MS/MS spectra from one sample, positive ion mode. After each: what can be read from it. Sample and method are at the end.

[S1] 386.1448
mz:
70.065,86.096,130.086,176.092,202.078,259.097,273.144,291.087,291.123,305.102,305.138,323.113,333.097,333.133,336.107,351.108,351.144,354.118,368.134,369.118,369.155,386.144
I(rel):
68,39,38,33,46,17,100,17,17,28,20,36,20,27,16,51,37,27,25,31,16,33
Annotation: Tentative composition C17H24NO9+. Retention 223 s.
Fragment ions: m/z 386.144 precursor | m/z 369.118 C17H21O9+ loss of NH3 | m/z 368.134 C17H22NO8+ loss of H2O | m/z 354.118 C16H20NO8+ loss of CH4O | m/z 351.108 C17H19O8+ loss of H2O + NH3 | m/z 336.107 C16H18NO7+ loss of CH6O2 | m/z 333.097 C17H17O7+ loss of 2 H2O + NH3 | m/z 323.113 C16H19O7+ loss of CH5NO2 | m/z 305.102 C16H17O6+ loss of CH7NO3 | m/z 291.123 C16H19O5+ loss of CH5NO4 | m/z 291.087 C15H15O6+ loss of C2H9NO3 | m/z 259.097 C15H15O4+ loss of C2H9NO5 | m/z 176.092 C7H14NO4+

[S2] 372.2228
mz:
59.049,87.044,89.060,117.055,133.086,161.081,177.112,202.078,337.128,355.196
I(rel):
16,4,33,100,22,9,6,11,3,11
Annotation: [M+NH4]+ of C15H30O9, probably COC(=O)COCCOCCOCCOCCOCCOCCO. Class: Carboxylic acids and derivatives. Retention 224 s.
Fragment ions: m/z 355.196 C15H31O9+ loss of NH3 | m/z 177.112 C8H17O4+ (piece *CCOCCOCCOCCO) | m/z 161.081 C7H13O4+ | m/z 133.086 C6H13O3+ (piece *CCOCCOCCO) | m/z 117.055 C5H9O3+ | m/z 89.060 C4H9O2+ (piece *CCOCCO) | m/z 59.049 C3H7O+
Possible structures for C15H30O9 [M+NH4]+ (probability): COC(=O)COCCOCCOCCOCCOCCOCCO 0.72 | O=C(O)CCOCCOCCOCCOCCOCCOCCO 0.05 | something else 0.23

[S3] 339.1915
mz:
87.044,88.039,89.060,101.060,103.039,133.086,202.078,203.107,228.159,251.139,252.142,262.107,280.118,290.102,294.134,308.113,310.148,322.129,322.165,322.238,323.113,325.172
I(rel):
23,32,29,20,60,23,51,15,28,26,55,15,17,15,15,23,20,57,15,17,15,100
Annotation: Tentative composition C17H27N2O5+. A better scan would help confirm this. Retention 224 s.
Fragment ions: m/z 322.165 C17H24NO5+ loss of NH3 | m/z 294.134 C15H20NO5+ loss of C2H7N | m/z 280.118 C14H18NO5+ loss of C3H9N | m/z 262.107 C14H16NO4+ loss of C3H11NO | m/z 251.139 C13H19N2O3+ loss of C4H8O2 | m/z 228.159 C12H22NO3+ loss of C5H5NO2 | m/z 203.107 C13H15O2+ loss of C4H12N2O3 | m/z 103.039 C4H7O3+ | m/z 101.060 C5H9O2+ | m/z 88.039 C3H6NO2+ | m/z 87.044 C4H7O2+

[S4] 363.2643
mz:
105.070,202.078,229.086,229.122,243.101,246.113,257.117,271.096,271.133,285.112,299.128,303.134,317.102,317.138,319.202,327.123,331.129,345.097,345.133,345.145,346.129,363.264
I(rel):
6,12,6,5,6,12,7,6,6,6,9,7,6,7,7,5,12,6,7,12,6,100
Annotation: Reads as calcium adduct ion (CaC15H39N4O3+). Retention 225 s.

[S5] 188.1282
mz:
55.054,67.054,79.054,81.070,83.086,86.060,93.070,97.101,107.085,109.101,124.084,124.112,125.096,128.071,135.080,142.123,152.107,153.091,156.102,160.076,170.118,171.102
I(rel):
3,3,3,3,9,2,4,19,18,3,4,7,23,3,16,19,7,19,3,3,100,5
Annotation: [M+H]+ of C9H17NO3; best candidate, uncertain: 9-amino-9-oxononanoic acid, NC(=O)CCCCCCCC(=O)O. Class: Fatty Acyls. Retention 225 s.
Fragment ions: m/z 171.102 C9H15O3+ loss of NH3 | m/z 170.118 C9H16NO2+ loss of H2O | m/z 153.091 C9H13O2+ loss of H2O + NH3 | m/z 152.107 C9H14NO+ loss of 2 H2O | m/z 142.123 C8H16NO+ loss of CH2O2 | m/z 135.080 C9H11O+ loss of 2 H2O + NH3 | m/z 125.096 C8H13O+ loss of CH5NO2 | m/z 124.112 C8H14N+ loss of CH2O2 + H2O | m/z 107.085 C8H11+ loss of CH7NO3 | m/z 97.101 C7H13+ loss of C2H5NO3 | m/z 83.086 C6H11+ loss of C3H7NO3
Possible structures for C9H17NO3 [M+H]+ (probability): 9-amino-9-oxononanoic acid, NC(=O)CCCCCCCC(=O)O 0.52 | 8-amino-7-oxononanoic acid, CC(N)C(=O)CCCCCC(=O)O 0.07 | 8-amino-2-methyl-8-oxooctanoic acid, CC(CCCCCC(N)=O)C(=O)O 0.05 | something else 0.36

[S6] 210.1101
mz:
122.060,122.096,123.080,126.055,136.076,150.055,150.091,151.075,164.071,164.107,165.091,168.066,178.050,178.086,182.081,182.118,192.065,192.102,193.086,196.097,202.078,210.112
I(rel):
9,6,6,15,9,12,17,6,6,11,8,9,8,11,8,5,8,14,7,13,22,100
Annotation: Small ions: 136.076 C8H10NO+. Often a marker: 136.076 (tyrosine immonium); isomers are possible. No confident formula. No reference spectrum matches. Retention 226 s.

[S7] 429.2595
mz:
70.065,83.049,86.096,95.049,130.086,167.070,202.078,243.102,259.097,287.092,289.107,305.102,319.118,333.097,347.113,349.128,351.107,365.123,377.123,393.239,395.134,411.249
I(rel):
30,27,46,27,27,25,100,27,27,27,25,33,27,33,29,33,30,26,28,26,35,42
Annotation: Ion formula C21H37N2O7+; adduct and structure open. A better scan would help confirm this. Retention 227 s.

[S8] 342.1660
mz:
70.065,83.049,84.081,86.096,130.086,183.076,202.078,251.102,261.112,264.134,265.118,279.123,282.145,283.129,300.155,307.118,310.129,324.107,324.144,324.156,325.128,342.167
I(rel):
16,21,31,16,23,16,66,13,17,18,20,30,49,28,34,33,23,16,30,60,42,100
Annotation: Tentative composition C15H24N3O6+. Retention 227 s.
Fragment ions: m/z 342.167 precursor | m/z 324.156 C15H22N3O5+ loss of H2O | m/z 300.155 C13H22N3O5+ loss of C2H2O | m/z 283.129 C13H19N2O5+ loss of C2H5NO | m/z 282.145 C13H20N3O4+ loss of C2H4O2 | m/z 265.118 C13H17N2O4+ loss of C2H7NO2 | m/z 264.134 C13H18N3O3+ loss of C2H6O3 | m/z 251.102 C12H15N2O4+ loss of C3H9NO2 | m/z 183.076 C8H11N2O3+ loss of C7H13NO3 | m/z 130.086 C6H12NO2+ | m/z 86.096 C5H12N+ | m/z 84.081 C5H10N+ | m/z 83.049 C5H7O+ | m/z 70.065 C4H8N+

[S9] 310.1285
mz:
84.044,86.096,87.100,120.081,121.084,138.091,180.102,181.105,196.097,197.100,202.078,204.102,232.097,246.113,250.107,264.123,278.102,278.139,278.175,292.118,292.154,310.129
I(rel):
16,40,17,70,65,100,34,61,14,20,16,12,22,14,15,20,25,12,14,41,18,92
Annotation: Likely formula C15H19NO6 ([M+H]+, ion C15H20NO6+). Retention 227 s.
Fragment ions: m/z 310.129 precursor | m/z 292.118 C15H18NO5+ loss of H2O | m/z 278.102 C14H16NO5+ loss of CH4O | m/z 264.123 C14H18NO4+ loss of CH2O2 | m/z 250.107 C13H16NO4+ loss of C2H4O2 | m/z 246.113 C14H16NO3+ loss of CH2O2 + H2O | m/z 232.097 C13H14NO3+ loss of C2H6O3 | m/z 204.102 C12H14NO2+ loss of C3H6O4 | m/z 196.097 C10H14NO3+ loss of C5H6O3 | m/z 180.102 C10H14NO2+ loss of C5H6O4 | m/z 138.091 C8H12NO+ loss of C7H8O5 | m/z 120.081 C8H10N+ loss of C7H10O6 | m/z 86.096 C5H12N+ | m/z 84.044 C4H6NO+

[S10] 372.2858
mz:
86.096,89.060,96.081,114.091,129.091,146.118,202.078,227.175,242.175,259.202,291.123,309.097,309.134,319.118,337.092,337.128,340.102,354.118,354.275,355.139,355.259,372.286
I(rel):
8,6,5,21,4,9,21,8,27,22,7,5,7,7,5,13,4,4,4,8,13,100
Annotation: Likely formula C19H37N3O4 ([M+H]+, ion C19H38N3O4+). A better scan would help confirm this. Retention 228 s.
Fragment ions: m/z 372.286 precursor | m/z 355.259 C19H35N2O4+ loss of NH3 | m/z 354.275 C19H36N3O3+ loss of H2O | m/z 259.202 C13H27N2O3+ loss of C6H11NO | m/z 242.175 C13H24NO3+ loss of C6H14N2O | m/z 227.175 C12H23N2O2+ loss of C7H15NO2 | m/z 146.118 C7H16NO2+ | m/z 129.091 C7H13O2+ | m/z 114.091 C6H12NO+ | m/z 96.081 C6H10N+ | m/z 86.096 C5H12N+
Possible structures for C19H37N3O4 [M+H]+ (probability): COC(=O)CCCCCNC(=O)CCCCCNC(=O)CCCCCN (in silico) 0.13 | something else 0.87

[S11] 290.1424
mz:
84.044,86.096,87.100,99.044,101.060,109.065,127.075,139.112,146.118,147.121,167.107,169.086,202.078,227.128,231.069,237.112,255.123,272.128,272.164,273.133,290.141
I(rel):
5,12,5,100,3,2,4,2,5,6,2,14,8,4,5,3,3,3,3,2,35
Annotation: Tentative composition C13H24NO4S+. Retention 229 s.
Fragment ions: m/z 290.141 precursor | m/z 231.069 C10H15O4S+ loss of C3H9N | m/z 169.086 C9H13O3+ loss of C4H11NOS | m/z 147.121 C8H19S+ loss of C5H5NO4 | m/z 146.118 C7H16NO2+ loss of C6H8O2S | m/z 99.044 C5H7O2+ loss of C8H17NO2S | m/z 86.096 C5H12N+ | m/z 84.044 C4H6NO+

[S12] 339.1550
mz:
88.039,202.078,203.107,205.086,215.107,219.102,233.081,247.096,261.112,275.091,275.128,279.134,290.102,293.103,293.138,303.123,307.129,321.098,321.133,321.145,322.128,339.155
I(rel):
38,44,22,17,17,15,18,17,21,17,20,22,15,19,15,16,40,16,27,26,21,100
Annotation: Ion formula C16H23N2O6+; adduct and structure open. Retention 229 s.
Fragment ions: m/z 339.155 precursor | m/z 322.128 C16H20NO6+ loss of NH3 | m/z 321.145 C16H21N2O5+ loss of H2O | m/z 307.129 C15H19N2O5+ loss of CH4O | m/z 293.103 C15H17O6+ loss of CH6N2 | m/z 290.102 C15H16NO5+ loss of CH7NO | m/z 279.134 C14H19N2O4+ loss of C2H4O2 | m/z 275.091 C15H15O5+ loss of CH8N2O | m/z 261.112 C15H17O4+ loss of CH6N2O2 | m/z 247.096 C14H15O4+ loss of C2H8N2O2 | m/z 233.081 C13H13O4+ loss of C3H10N2O2 | m/z 219.102 C13H15O3+ loss of C3H8N2O3 | m/z 215.107 C14H15O2+ loss of C2H8N2O4 | m/z 205.086 C12H13O3+ loss of C4H10N2O3 | m/z 203.107 C13H15O2+ loss of C3H8N2O4 | m/z 88.039 C3H6NO2+

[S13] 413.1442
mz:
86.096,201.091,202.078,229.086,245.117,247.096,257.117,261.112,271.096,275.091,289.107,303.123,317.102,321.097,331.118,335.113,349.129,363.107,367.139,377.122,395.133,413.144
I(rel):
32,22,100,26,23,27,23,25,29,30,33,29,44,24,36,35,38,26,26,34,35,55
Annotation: Losses from the precursor: H2O to 395.133, 2 H2O to 377.122, CH2O2 to 367.139, CH2O2 + H2O to 349.129. Small ions: 86.096 C5H12N+. Often a marker: 86.096 (leucine or isoleucine immonium); isomers are possible. No confident formula. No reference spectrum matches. Retention 229 s.

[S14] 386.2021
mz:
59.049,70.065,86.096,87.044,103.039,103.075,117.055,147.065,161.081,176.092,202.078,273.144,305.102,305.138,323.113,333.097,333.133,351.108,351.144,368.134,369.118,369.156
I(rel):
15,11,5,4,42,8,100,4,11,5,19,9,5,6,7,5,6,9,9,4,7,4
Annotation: [M+NH4]+ of C15H28O10; a weak lead is COC(=O)COCCOCCOCCOCCOCCOCC(=O)O or something close to it. Class: Carboxylic acids and derivatives. Retention 231 s.
Fragment ions: m/z 176.092 C7H14NO4+ | m/z 161.081 C7H13O4+ | m/z 147.065 C6H11O4+ | m/z 117.055 C5H9O3+ | m/z 103.075 C5H11O2+ | m/z 103.039 C4H7O3+ | m/z 87.044 C4H7O2+ | m/z 59.049 C3H7O+
Possible structures for C15H28O10 [M+NH4]+ (probability): COC(=O)COCCOCCOCCOCCOCCOCC(=O)O 0.27 | something else 0.73

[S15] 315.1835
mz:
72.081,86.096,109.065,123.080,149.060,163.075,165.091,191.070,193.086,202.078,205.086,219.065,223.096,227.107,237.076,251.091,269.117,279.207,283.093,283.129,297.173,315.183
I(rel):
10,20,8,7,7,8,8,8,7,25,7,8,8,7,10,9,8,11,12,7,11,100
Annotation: Reads as calcium adduct ion (CaC13H29N3O3+). Retention 231 s.

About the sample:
Source given for the study: environmental samples
Preparation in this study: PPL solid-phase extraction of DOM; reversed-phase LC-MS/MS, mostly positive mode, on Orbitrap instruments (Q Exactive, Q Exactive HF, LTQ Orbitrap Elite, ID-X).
Run details: material: algae extract 5% in marine DOM; extract: PPL solid-phase extraction; method: laboratory 19
Data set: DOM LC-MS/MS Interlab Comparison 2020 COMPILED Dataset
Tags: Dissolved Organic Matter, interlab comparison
